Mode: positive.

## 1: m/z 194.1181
Major, > 15 %: 194.1177 [C11H16NO2+ (precursor)]	105.0700 [C8H9+ (C3H7NO2 lost)]	86.0965 [C5H12N+ (C6H4O2 lost)]	177.0547	135.0443 [C8H7O2+ (C3H9N lost)]	84.0809 [C5H10N+ (C6H6O2 lost)]	70.0654 [C4H8N+ (C7H8O2 lost)]	72.0811 [C4H10N+ (C7H6O2 lost)]	139.1250	95.0491 [C6H7O+ (C5H9NO lost)]
Call: Ion C11H16NO2+, likely [M+H]+ of C11H15NO2; structure open. A better scan would help confirm this. tR 80 s.

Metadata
Species: Mus musculus
Acquired on: Q-Exactive
Preparation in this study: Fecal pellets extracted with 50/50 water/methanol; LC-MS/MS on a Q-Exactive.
Run details: cage: 3; extract: 50/50 water/methanol; treatment: room air control; material: feces; medium: high-fat diet; time: collection 1; setting: On counter; dose: 8 weeks; genotype: LDLR knockout; latitude and longitude as deposited: 32.84 N, 117.26 W
Title: Mouse Fecal Metabolites
Tags: Mouse, Fecal, Feces
MassIVE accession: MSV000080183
